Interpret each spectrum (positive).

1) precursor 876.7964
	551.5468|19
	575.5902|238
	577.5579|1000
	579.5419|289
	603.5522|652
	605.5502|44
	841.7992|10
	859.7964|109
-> Composition C55H106NO6+; not identified further. A better scan would help confirm this. tR 28.2 min.

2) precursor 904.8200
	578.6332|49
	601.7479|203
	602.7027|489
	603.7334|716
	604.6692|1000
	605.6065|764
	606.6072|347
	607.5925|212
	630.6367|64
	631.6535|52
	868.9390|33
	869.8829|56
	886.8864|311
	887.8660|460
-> Best ion formula, uncertain: C57H108NO6+. The selected precursor is its M+2 isotope peak. tR 28.1 min.

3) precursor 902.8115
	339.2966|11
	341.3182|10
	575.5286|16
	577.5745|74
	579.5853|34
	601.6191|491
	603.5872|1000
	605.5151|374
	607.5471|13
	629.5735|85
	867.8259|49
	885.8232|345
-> Best ion formula, uncertain: C57H108NO6+. tR 28.2 min.

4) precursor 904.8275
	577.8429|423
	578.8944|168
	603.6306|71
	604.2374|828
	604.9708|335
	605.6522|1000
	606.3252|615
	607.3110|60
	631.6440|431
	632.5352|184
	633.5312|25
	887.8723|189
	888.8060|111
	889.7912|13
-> Best ion formula, uncertain: C57H110NO6+. tR 28.4 min.

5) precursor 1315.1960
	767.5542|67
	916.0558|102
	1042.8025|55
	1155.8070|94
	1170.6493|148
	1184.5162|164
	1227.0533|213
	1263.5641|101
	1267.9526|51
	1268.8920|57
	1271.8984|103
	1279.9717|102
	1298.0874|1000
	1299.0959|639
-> Composition C90H156NO4+; not identified further. Another ion of the same compound would help confirm this. Some main peaks are unassigned, so the spectrum may be mixed. tR 28.3 min.

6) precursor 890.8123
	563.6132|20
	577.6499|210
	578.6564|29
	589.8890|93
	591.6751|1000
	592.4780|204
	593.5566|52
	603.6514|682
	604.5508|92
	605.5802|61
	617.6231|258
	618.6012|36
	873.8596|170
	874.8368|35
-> Composition C56H108NO6+; not identified further. A better scan would help confirm this. tR 28.2 min.

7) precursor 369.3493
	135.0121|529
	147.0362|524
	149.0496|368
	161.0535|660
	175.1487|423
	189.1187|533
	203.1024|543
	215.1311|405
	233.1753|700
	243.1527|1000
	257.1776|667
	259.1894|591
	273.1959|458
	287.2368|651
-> Composition C27H45+; not identified further. A better scan would help confirm this. Some main peaks are unassigned, so the spectrum may be mixed. tR 28.1 min.

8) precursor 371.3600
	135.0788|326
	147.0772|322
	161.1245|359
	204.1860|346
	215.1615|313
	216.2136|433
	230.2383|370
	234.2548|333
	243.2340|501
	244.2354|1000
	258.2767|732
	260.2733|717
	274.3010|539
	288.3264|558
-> No formula scored well. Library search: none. tR 28.2 min.

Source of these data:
Mass spectrometer: LTQ Velos ETD
Run type: pooled QC
Method: LC-MS/MS lipidomics, positive mode
Study: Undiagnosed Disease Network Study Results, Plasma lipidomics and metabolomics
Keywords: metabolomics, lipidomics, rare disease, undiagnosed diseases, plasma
